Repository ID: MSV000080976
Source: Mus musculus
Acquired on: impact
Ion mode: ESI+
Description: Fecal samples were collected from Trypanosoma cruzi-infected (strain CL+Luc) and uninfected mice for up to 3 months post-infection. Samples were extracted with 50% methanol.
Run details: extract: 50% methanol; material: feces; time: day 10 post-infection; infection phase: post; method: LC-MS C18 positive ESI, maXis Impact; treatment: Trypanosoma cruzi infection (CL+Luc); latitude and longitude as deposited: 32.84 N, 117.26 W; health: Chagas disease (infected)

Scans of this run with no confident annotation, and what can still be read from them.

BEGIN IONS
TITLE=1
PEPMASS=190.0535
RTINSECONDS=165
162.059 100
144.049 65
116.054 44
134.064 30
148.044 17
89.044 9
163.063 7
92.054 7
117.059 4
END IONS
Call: Likely metal adduct ion. Confidence 0.68.

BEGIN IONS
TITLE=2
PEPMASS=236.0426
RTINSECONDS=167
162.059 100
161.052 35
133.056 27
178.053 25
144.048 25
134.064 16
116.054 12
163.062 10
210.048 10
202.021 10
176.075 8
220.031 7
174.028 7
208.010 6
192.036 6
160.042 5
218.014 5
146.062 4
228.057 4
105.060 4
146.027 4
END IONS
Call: Formula candidates: C8H14NO3S2+ 0.44.

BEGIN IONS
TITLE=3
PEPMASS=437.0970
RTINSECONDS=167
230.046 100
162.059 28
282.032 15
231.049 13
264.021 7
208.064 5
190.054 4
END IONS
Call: Tentative composition C20H18N2NaO8+. Confidence 0.87.

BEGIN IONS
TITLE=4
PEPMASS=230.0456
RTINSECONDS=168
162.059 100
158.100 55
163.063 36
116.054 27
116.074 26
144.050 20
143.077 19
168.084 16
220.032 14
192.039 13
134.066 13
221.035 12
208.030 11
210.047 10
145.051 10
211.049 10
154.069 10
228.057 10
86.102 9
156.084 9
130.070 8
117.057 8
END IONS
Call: Tentative composition C7H13NNaO4S+. This ion alone may not settle the call. Much of the strong signal is not assigned to this ion.

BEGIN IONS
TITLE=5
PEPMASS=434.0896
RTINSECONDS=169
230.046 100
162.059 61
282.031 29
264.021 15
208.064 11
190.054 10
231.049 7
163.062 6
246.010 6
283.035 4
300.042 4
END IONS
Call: Formula candidates: C15H20N3O10S+ 0.13.

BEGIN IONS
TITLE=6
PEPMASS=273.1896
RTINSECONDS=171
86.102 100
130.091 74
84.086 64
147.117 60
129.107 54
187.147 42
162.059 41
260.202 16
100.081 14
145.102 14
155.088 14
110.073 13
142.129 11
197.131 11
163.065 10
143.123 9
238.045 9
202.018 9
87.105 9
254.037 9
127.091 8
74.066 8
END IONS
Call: Not annotated.

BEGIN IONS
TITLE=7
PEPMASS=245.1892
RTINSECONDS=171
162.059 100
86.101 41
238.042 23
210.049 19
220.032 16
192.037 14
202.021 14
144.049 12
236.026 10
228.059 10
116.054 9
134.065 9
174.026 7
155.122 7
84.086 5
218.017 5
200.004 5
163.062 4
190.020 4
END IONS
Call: Tentative composition C12H25N2O3+. A better scan would help confirm this. Much of the strong signal is not assigned to this ion.

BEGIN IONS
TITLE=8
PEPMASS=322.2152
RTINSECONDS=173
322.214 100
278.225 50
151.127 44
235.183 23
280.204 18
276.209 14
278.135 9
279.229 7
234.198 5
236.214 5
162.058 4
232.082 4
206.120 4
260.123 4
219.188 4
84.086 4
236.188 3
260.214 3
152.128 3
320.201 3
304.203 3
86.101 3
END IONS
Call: Formula candidates: C15H33NO4P+ 0.13. Mass differences fit C2H2O to 280.204, CO2 to 278.225, CH2O2 to 276.209.

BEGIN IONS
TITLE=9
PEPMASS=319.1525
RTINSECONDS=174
277.132 100 C13H17N4O3+ (loss of CH2N2)
302.128 33 C14H16N5O3+ (loss of NH3)
259.121 28 C13H15N4O2+ (loss of CH4N2O)
231.078 24 C12H11N2O3+ (loss of C2H8N4)
151.127 22
278.225 21
284.117 17 C14H14N5O2+ (loss of H2O + NH3)
235.183 12
278.135 10
280.203 10
233.142 9 C12H17N4O+ (loss of C2H2N2O2)
276.209 8
150.058 7
260.123 5
162.059 5
132.048 5
230.094 5 C12H12N3O2+ (loss of C2H7N3O)
303.129 5
140.084 4
151.064 4
END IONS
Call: Tentative composition C14H19N6O3+. A better scan would help confirm this. Confidence 0.74.

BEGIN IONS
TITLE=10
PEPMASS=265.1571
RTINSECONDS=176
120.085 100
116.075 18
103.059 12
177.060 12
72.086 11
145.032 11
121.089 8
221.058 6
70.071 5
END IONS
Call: Ion C14H21N2O3+, likely [M+H]+ of C14H20N2O3; structure open. Much of the strong signal is not assigned to this ion.

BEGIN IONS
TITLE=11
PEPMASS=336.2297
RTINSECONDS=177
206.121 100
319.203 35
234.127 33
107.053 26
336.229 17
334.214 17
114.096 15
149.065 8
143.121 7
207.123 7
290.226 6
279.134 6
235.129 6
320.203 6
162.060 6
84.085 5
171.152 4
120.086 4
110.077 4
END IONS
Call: Tentative composition C18H30N3O3+. Much of the strong signal is not assigned to this ion.

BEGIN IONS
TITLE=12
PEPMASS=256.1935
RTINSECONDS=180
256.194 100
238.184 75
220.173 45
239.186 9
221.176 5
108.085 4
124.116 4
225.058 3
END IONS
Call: The ion is C14H26NO3+. A better scan would help confirm this.

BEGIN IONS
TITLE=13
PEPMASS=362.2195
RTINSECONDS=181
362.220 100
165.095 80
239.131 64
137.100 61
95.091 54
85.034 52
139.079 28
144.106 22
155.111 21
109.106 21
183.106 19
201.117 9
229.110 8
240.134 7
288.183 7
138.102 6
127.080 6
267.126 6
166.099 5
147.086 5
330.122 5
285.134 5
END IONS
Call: Tentative composition C17H32NO7+. Much of the strong signal is not assigned to this ion.

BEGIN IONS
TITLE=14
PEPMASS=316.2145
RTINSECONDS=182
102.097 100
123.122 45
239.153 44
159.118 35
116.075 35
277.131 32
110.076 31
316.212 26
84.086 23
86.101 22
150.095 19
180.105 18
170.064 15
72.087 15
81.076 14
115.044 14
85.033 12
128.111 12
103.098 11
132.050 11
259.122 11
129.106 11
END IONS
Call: Tentative composition C16H30NO5+. A better scan would help confirm this. Much of the strong signal is not assigned to this ion.

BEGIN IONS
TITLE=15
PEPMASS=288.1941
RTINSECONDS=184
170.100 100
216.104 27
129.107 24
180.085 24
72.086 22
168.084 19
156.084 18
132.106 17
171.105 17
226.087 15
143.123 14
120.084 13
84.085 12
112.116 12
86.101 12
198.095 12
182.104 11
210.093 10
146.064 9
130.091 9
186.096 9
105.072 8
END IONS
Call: Tentative composition C13H26N3O4+. A better scan would help confirm this. Much of the strong signal is not assigned to this ion.

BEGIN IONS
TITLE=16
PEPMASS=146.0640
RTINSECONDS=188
128.054 100 C6H10NS+ (loss of H2O)
146.064 34 precursor
129.051 33
91.059 16 C4H11S+ (loss of C2HNO)
117.062 8
105.049 7
118.069 6 C5H12NS+ (loss of CO)
130.045 5
END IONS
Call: Ion C6H12NOS+, likely [M+H]+ of C6H11NOS; structure open. A better scan would help confirm this. Confidence 0.82.

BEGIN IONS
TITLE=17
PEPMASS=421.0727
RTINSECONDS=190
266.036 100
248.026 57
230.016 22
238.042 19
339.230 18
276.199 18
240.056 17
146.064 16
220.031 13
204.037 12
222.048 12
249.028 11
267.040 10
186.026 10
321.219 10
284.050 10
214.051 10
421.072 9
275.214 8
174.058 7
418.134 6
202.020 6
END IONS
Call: Formula candidates: C18H17N2O8S+ 0.09.

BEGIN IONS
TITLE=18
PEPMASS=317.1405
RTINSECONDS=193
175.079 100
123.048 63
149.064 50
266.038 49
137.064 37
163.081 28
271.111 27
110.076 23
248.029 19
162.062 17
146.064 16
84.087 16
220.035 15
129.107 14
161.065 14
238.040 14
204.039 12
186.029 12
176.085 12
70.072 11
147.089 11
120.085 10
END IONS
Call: Tentative composition C18H21O5+. A better scan would help confirm this. Much of the strong signal is not assigned to this ion.

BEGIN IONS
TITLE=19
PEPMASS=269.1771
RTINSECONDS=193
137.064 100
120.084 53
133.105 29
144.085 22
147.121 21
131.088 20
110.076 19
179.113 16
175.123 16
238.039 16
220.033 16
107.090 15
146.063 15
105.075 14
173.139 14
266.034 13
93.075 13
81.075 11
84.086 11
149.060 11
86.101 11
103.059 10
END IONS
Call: Tentative composition C15H25O4+. A better scan would help confirm this. Much of the strong signal is not assigned to this ion.

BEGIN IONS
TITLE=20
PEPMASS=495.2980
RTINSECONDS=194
495.298 100 precursor
466.271 29 C27H36N3O4+ (loss of CH3N)
478.272 11 C28H36N3O4+ (loss of NH3)
421.214 10 C25H29N2O4+ (loss of C3H10N2)
467.274 10
155.122 9
452.256 9 C26H34N3O4+ (loss of C2H5N)
225.094 7 C15H13O2+
112.117 7
350.177 5 C22H24NO3+
129.143 4
100.080 4
479.275 4
422.216 3
253.088 3 C16H13O3+
453.259 3
271.099 3
324.161 2 C20H22NO3+
229.206 2
213.094 2
84.086 2
438.242 2 C25H32N3O4+ (loss of C3H7N)
END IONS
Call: Ion C28H39N4O4+, likely [M+H]+ of C28H38N4O4; structure open. Class: Macrolactams. Confidence 0.77.
Structure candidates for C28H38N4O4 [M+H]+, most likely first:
  O=C1CC2NCCCNCCCCN(CCCN1)C(=O)CCc1ccc(O)c(c1)Oc1ccc2cc1 (in silico) (17%)
  something else (83%)

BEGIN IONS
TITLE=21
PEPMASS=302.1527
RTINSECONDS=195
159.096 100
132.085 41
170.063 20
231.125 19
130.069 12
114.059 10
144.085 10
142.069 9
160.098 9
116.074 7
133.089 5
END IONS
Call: Tentative composition C16H20N3O3+. A better scan would help confirm this. Much of the strong signal is not assigned to this ion.

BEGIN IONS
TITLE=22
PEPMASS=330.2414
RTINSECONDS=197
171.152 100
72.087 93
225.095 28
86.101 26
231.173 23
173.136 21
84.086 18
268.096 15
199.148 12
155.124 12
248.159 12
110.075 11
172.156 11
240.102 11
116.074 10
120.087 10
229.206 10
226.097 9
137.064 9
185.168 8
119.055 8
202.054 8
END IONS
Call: Tentative composition C16H32N3O4+. Much of the strong signal is not assigned to this ion.
